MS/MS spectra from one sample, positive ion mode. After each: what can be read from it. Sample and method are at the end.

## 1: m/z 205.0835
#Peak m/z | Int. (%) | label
98.9759 | 3.6 | 
107.0860 | 3.6 | C8H11+
109.0661 | 3.4 | 
123.0807 | 5.5 | 
146.0600 | 14.4 | 
147.0417 | 79.6 | C7H8NaO2+
147.0803 | 4.5 | C10H11O+
148.0448 | 8.2 | 
149.0962 | 12.3 | 
151.0390 | 10.0 | 
151.0773 | 3.6 | 
178.0500 | 15.5 | 
188.0706 | 21.9 | 
205.0835 | 100.0 | C10H14NaO3+ precursor
Result: Likely formula C10H14O3 ([M+Na]+, ion C10H14NaO3+). This scan alone may not settle the call. Estimated probability 0.79. RT = 1.3 min

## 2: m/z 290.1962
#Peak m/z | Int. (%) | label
81.0709 | 9.7 | 
95.0503 | 18.8 | 
95.0865 | 9.1 | C7H11+
97.0661 | 11.0 | 
99.0454 | 19.4 | 
109.0661 | 20.6 | 
114.0926 | 18.2 | 
123.0440 | 46.1 | C7H7O2+
123.0817 | 9.4 | 
139.0390 | 100.0 | C7H7O3+
151.0756 | 38.1 | C9H11O2+
153.0920 | 9.7 | C9H13O2+
169.0878 | 18.0 | 
171.1014 | 62.6 | C9H15O3+
209.1194 | 21.8 | 
230.0845 | 23.8 | 
231.0882 | 18.9 | 
272.1267 | 26.5 | 
Result: Ion formula probably C14H28NO5+. This scan alone may not settle the call. Estimated probability 0.80. RT = 1.2 min

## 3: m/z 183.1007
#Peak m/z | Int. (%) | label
85.0653 | 5.8 | C5H9O+
93.0704 | 8.1 | C7H9+
95.0496 | 10.0 | C6H7O+
95.0860 | 10.8 | C7H11+
97.0652 | 8.8 | C6H9O+
99.0444 | 6.5 | C5H7O2+
109.0651 | 8.8 | C7H9O+
111.0807 | 5.2 | C7H11O+
113.9639 | 21.0 | 
123.0445 | 5.3 | C7H7O2+
123.0806 | 100.0 | 
124.0839 | 10.2 | 
125.0599 | 11.3 | C7H9O2+
131.9743 | 10.3 | 
137.0960 | 6.0 | C9H13O+
159.9692 | 5.3 | 
165.0909 | 18.8 | C10H13O2+
183.0996 | 20.7 | C10H15O3+ precursor
Result: Likely formula C10H14O3 ([M+H]+, ion C10H15O3+). Estimated probability 0.82. RT = 1.3 min

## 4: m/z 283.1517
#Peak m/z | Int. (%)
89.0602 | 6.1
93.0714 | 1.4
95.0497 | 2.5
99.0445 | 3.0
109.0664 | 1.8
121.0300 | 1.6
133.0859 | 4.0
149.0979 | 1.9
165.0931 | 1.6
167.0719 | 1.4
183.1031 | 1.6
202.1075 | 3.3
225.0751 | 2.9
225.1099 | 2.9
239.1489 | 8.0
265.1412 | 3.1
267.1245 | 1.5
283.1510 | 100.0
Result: Ion formula probably C13H24NaO5+. This scan alone may not settle the call. RT = 1.4 min

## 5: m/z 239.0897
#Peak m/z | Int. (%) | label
81.0705 | 13.0 | C6H9+
89.0602 | 100.0 | C4H9O2+
95.0496 | 20.8 | C6H7O+
99.0445 | 20.5 | C5H7O2+
109.0651 | 12.0 | C7H9O+
111.0808 | 14.9 | C7H11O+
123.0805 | 21.2 | 
133.0860 | 43.1 | C6H13O3+
137.0234 | 22.2 | C7H5O3+
163.0753 | 12.3 | C10H11O2+
175.0753 | 13.2 | 
179.0699 | 29.2 | C10H11O3+
193.0859 | 21.1 | 
195.1253 | 21.1 | 
203.0705 | 12.6 | 
221.0284 | 11.6 | 
221.0799 | 28.4 | 
239.0928 | 47.2 | 
Result: Likely formula C10H16O5 ([M+Na]+, ion C10H16NaO5+). This scan alone may not settle the call. Estimated probability 0.86. RT = 1.2 min

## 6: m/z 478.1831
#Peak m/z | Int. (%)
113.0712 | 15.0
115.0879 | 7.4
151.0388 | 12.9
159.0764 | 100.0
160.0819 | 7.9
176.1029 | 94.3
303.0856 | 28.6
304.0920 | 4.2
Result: Small ions: 159.0764 C6H11N2O3+, 113.0712 C5H9N2O+. RT = 1.2 min

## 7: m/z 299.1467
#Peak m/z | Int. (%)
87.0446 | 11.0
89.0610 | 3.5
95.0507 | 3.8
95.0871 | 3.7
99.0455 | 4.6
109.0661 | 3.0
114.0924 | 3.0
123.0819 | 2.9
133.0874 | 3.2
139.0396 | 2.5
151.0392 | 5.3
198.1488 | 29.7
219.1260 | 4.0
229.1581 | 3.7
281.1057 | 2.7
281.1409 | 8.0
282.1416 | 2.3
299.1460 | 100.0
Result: Ion formula C13H24NaO6+; adduct and structure open. This scan alone may not settle the call. RT = 1.3 min

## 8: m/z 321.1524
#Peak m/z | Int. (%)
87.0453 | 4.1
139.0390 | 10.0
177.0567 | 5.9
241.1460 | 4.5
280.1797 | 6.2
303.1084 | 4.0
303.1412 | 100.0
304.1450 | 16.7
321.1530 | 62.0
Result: Losses from the precursor: H2O to 303.1412. Small ions: 139.0390 C7H7O3+. RT = 1.4 min

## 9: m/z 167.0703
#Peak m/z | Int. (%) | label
79.0548 | 24.6 | C6H7+
81.0705 | 40.2 | C6H9+
84.9603 | 68.7 | 
85.0653 | 34.7 | C5H9O+
93.0704 | 32.8 | C7H9+
95.0860 | 37.5 | C7H11+
97.0652 | 25.6 | C6H9O+
107.0858 | 51.4 | 
109.0651 | 100.0 | C7H9O+
111.0444 | 37.0 | C6H7O2+
121.0650 | 36.4 | C8H9O+
121.1013 | 24.5 | 
123.0806 | 66.9 | 
125.0599 | 67.9 | C7H9O2+
141.0546 | 26.5 | C7H9O3+
149.0597 | 86.9 | C9H9O2+
151.0754 | 31.0 | 
167.0702 | 65.4 | C9H11O3+ precursor
Result: Likely formula C9H10O3 ([M+H]+, ion C9H11O3+). Estimated probability 0.79. RT = 1.2 min

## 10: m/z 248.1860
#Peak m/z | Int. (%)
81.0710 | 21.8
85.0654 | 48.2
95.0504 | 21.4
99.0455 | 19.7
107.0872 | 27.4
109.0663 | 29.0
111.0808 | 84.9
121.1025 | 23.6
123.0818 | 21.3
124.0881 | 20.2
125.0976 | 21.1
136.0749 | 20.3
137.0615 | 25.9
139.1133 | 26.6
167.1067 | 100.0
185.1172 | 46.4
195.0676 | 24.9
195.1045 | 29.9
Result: Ion formula probably C12H26NO4+. RT = 1.3 min

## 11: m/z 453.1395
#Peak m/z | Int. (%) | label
85.0289 | 13.9 | C4H5O2+
97.0298 | 4.2 | 
123.0442 | 46.3 | C7H7O2+
124.0489 | 4.4 | 
127.0408 | 5.4 | 
139.0390 | 100.0 | C7H7O3+
140.0423 | 8.6 | 
147.0438 | 11.0 | C9H7O2+
151.0406 | 4.1 | 
165.0547 | 18.9 | C9H9O3+
213.1263 | 4.7 | 
273.0796 | 5.5 | 
291.0859 | 15.2 | C15H15O6+
Result: Tentatively Catechin 7-O-glucopyranoside, OCC1OC(Oc2cc(O)c3c(c2)OC(c2ccc(O)c(O)c2)C(O)C3)C(O)C(O)C1O or a related isomer (C21H24O11, [M+H]+). Class: Flavonoids. Estimated probability 0.50. RT = 1.3 min.
Candidates for C21H24O11 [M+H]+, with the chance of each: 50% Catechin 7-O-glucopyranoside, OCC1OC(Oc2cc(O)c3c(c2)OC(c2ccc(O)c(O)c2)C(O)C3)C(O)C(O)C1O | 17% Catechin-5-O-glucoside, OCC1OC(Oc2cc(O)cc3c2CC(O)C(c2ccc(O)c(O)c2)O3)C(O)C(O)C1O | 7% Catechin 4'-O-glucopyranoside, OCC1OC(Oc2ccc(C3Oc4cc(O)cc(O)c4CC3O)cc2O)C(O)C(O)C1O | 5% Catechin 3'-glucoside, OCC1OC(Oc2cc(C3Oc4cc(O)cc(O)c4CC3O)ccc2O)C(O)C(O)C1O | 21% other

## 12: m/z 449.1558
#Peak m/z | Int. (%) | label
84.0450 | 17.7 | C4H6NO+
123.0443 | 9.5 | C7H7O2+
130.0500 | 70.9 | C5H8NO3+
131.0548 | 4.2 | 
139.0389 | 7.5 | C7H7O3+
147.0764 | 100.0 | C5H11N2O3+
148.0808 | 5.9 | 
151.0390 | 32.6 | C8H7O3+
303.0863 | 47.6 | C16H15O6+
304.0898 | 9.8 | 
Result: Likely formula C21H24N2O9 ([M+H]+, ion C21H25N2O9+). Estimated probability 0.88. RT = 1.2 min.
Candidates for C21H24N2O9 [M+H]+, with the chance of each: 15% NC(=O)CCC(NCc1c(O)cc(O)c2c1OC(c1ccc(O)c(O)c1)C(O)C2)C(=O)O (in silico) | 85% other

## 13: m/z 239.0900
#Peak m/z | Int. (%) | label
89.0603 | 76.2 | C4H9O2+
93.0705 | 12.5 | C7H9+
95.0496 | 18.8 | C6H7O+
99.0445 | 19.4 | C5H7O2+
109.0650 | 15.8 | C7H9O+
123.0805 | 17.3 | 
133.0861 | 28.0 | C6H13O3+
135.0806 | 12.0 | 
163.0753 | 19.5 | C10H11O2+
175.0751 | 11.9 | 
179.0703 | 21.4 | C10H11O3+
181.0504 | 12.8 | 
181.0856 | 21.8 | C10H13O3+
193.0860 | 13.9 | 
195.1255 | 17.7 | 
221.0803 | 31.2 | 
223.0965 | 13.9 | 
239.0888 | 100.0 | C10H16NaO5+ precursor
Result: Ion formula probably C10H16NaO5+. This scan alone may not settle the call. Estimated probability 0.66. RT = 1.3 min

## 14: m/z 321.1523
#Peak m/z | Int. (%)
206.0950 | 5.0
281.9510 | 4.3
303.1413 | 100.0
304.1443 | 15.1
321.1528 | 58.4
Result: Formula candidates: C18H25O3S+ 0.13. Losses from the precursor: H2O to 303.1413. RT = 1.2 min

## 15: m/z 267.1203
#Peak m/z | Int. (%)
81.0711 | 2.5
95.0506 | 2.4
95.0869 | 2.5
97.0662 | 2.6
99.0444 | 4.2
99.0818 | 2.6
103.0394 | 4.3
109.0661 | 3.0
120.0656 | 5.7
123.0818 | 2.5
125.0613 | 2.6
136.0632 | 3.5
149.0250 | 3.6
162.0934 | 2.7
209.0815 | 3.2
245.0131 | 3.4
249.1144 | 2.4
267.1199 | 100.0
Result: Ion formula probably C12H20NaO5+. This scan alone may not settle the call. RT = 1.2 min

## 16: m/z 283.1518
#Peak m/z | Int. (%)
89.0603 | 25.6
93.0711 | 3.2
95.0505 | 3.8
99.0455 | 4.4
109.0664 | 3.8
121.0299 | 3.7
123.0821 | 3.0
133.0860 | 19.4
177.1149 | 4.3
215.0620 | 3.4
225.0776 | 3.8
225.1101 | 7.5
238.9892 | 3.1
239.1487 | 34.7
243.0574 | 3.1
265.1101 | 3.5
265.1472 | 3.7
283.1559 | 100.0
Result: Small ions: 133.0860 C6H13O3+, 89.0603 C4H9O2+. Often a marker: 133.0860 (polyethylene glycol unit), 89.0603 (polyethylene glycol unit); isomers are possible. RT = 1.3 min

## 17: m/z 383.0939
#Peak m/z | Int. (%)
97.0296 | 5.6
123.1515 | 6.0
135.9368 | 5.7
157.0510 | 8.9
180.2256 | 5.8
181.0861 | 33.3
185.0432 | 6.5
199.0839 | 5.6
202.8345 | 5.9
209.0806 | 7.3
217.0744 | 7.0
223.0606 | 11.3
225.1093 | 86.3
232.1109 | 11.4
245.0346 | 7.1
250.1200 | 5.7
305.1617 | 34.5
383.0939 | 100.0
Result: Ion formula C15H20NaO10+; adduct and structure open. This scan alone may not settle the call. RT = 1.2 min

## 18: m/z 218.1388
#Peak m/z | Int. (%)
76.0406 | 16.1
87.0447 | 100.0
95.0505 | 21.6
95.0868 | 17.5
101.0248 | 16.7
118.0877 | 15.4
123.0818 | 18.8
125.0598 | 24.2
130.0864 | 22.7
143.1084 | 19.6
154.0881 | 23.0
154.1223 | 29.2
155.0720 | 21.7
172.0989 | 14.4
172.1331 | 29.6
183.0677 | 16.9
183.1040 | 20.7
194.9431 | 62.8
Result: Ion formula C10H20NO4+; adduct and structure open. RT = 1.3 min

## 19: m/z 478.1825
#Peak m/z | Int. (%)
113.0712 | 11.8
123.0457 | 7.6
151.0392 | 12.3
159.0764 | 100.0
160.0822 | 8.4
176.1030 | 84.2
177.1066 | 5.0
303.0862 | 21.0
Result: Small ions: 159.0764 C6H11N2O3+, 113.0712 C5H9N2O+. RT = 1.3 min

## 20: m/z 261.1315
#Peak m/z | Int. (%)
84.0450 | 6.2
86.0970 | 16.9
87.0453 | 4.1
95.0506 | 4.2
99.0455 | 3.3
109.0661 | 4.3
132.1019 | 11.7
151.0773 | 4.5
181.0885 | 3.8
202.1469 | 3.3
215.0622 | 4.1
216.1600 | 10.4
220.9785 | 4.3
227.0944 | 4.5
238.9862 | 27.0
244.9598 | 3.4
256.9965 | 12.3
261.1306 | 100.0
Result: Small ions: 132.1019 C6H14NO2+, 86.0970 C5H12N+, 84.0450 C4H6NO+. Often a marker: 86.0970 (leucine or isoleucine immonium), 84.0450 (glutamate or glutamine fragment); isomers are possible. RT = 1.3 min

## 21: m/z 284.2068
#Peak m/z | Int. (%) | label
81.0712 | 10.6 | 
86.0978 | 11.0 | 
89.0602 | 69.5 | C4H9O2+
99.0453 | 8.8 | 
103.0396 | 15.5 | C4H7O3+
114.0927 | 5.2 | 
133.0860 | 56.2 | C6H13O3+
152.0581 | 5.1 | 
177.1140 | 8.8 | 
215.0591 | 18.1 | 
221.0829 | 5.3 | 
221.1031 | 7.5 | 
225.1148 | 8.1 | 
239.1488 | 100.0 | C10H23O6+
240.1554 | 13.7 | 
243.0577 | 9.9 | 
267.1242 | 9.3 | 
267.1623 | 9.5 | 
Result: Likely formula C12H26O6 ([M+NH4]+, ion C12H30NO6+). Estimated probability 0.82. RT = 1.2 min.
Candidates for C12H26O6 [M+NH4]+, with the chance of each: 30% 3,6,9,12,15-Pentaoxaheptadecan-1-ol, CCOCCOCCOCCOCCOCCO | 70% other

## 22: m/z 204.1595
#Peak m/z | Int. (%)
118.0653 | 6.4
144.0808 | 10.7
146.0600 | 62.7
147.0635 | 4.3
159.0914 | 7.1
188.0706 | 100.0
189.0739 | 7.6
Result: Ion formula probably C10H22NO3+. This scan alone may not settle the call. Much of the strong signal is not assigned to this ion. RT = 1.2 min

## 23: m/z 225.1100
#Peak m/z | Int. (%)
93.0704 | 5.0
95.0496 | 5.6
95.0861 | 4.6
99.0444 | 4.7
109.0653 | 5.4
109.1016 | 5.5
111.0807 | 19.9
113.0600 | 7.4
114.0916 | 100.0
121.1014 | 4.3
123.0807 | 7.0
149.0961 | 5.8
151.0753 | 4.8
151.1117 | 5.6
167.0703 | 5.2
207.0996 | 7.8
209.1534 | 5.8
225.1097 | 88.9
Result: Ion formula probably C10H18NaO4+. RT = 1.2 min

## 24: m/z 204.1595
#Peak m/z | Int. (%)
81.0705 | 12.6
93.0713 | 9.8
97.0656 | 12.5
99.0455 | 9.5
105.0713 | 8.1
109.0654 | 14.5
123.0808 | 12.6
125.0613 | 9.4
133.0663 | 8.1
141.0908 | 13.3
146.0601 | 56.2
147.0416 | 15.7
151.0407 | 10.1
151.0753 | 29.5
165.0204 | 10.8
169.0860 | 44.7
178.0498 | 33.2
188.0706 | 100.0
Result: Ion formula probably C10H22NO3+. This scan alone may not settle the call. Much of the strong signal is not assigned to this ion. RT = 1.3 min

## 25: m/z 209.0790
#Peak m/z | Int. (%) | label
93.0704 | 13.2 | C7H9+
95.0496 | 19.1 | C6H7O+
99.0446 | 17.4 | C5H7O2+
105.0339 | 23.9 | C7H5O+
107.0858 | 11.7 | C8H11+
109.0651 | 37.6 | C7H9O+
121.0651 | 12.9 | C8H9O+
123.0806 | 19.3 | 
135.0805 | 11.7 | 
137.0599 | 10.6 | C8H9O2+
147.0802 | 12.7 | 
149.0598 | 56.5 | C9H9O2+
149.0957 | 23.4 | 
151.0755 | 44.2 | C9H11O2+
167.0705 | 15.4 | C9H11O3+
177.0546 | 11.0 | 
191.1095 | 10.5 | 
209.0786 | 100.0 | C9H14NaO4+ precursor
Result: Likely formula C9H14O4 ([M+Na]+, ion C9H14NaO4+). This scan alone may not settle the call. Estimated probability 0.72. RT = 1.3 min

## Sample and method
Listed for the study as a whole: Homo sapiens, environmental samples
Instrument: Orbitrap (Q-Exactive)
Preparation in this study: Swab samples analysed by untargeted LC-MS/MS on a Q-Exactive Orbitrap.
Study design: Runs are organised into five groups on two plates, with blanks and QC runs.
Material: swab
Repository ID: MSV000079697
